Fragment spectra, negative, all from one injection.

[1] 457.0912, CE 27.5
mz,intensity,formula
145.0145,999,C5H5O5-
231.1028,710,C14H15O3-
187.0766,680,C12H11O2-
59.0139,282,C2H3O2-
99.0089,242,C4H3O3-
202.0636,209,C12H10O3-•
275.0927,103,C15H15O5-
117.0195,95,C4H5O4-
173.0608,87,C11H9O2-
172.0532,84,
101.0246,78,C4H5O3-
201.0559,67,C12H9O3-
163.0253,56,C5H7O6-
174.0689,54,
71.0138,51,C3H3O2-
232.1062,50,
69.0515,47,
72.9931,40,C2HO3-
Result: Ion C20H22ClO10-, likely [M+Cl]- of C20H22O10; structure open.

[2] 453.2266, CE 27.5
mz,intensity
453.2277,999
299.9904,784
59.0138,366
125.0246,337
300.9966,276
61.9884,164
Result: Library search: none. Formula: undetermined. Fragments with one fitting formula: 125.0246 C6H5O3-, 59.0138 C2H3O2-.

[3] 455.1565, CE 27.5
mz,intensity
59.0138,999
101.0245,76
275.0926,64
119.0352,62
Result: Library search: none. Tentative formulas, best first: C22H23N4O7- (score 0.40, explains 91%). Fragments with one fitting formula: 119.0352 C4H7O4-, 101.0245 C4H5O3-, 59.0138 C2H3O2-.

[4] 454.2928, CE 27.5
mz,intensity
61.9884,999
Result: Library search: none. Tentative formulas, best first: C23H40N3O6- (score 0.39, explains 61%); C21H45NO7P- (score 0.11, explains 61%).

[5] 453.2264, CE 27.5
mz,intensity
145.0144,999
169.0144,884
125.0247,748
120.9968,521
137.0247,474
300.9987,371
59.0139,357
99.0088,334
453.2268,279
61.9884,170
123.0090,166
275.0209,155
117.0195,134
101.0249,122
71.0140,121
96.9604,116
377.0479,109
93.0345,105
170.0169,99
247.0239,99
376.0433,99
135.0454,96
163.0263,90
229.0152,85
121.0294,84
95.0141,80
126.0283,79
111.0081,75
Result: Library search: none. Formula: undetermined. Fragments with one fitting formula: 145.0144 C5H5O5-, 125.0247 C6H5O3-, 117.0195 C4H5O4-, 101.0249 C4H5O3-, 99.0088 C4H3O3-, 95.0141 C5H3O2-, 93.0345 C6H5O-, 71.0140 C3H3O2-, 59.0139 C2H3O2-.

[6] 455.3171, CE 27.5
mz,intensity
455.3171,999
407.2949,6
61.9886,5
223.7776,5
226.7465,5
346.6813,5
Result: Tentative composition C29H43O4-.

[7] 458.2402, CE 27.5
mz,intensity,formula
59.0139,999,C2H3O2-
145.0145,397,C5H5O5-
89.0246,382,C3H5O3-
169.0142,294,C7H5O5-
71.0138,258,C3H3O2-
125.0244,255,C6H5O3-
231.1024,252,C14H15O3-
187.0767,242,C12H11O2-
101.0247,213,C4H5O3-
177.0199,193,C9H5O4-
61.9883,184,
283.3251,161,
415.2305,159,
123.0081,157,
202.0627,155,
87.0086,153,C3H3O3-
95.0146,139,C5H3O2-
307.1179,134,
111.1103,117,
Result: Tentative composition C22H36NO9-.

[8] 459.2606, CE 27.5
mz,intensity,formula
59.0139,999,C2H3O2-
89.0246,179,C3H5O3-
71.0139,119,C3H3O2-
119.0350,80,C4H7O4-
101.0245,65,C4H5O3-
113.0247,46,C5H5O3-
Result: Ion C23H39O9-, likely [M-H]- of C23H40O9; structure open.

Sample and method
Source given for the study: Stachyurus yunnanensis
MS platform: Q Exactive
Project: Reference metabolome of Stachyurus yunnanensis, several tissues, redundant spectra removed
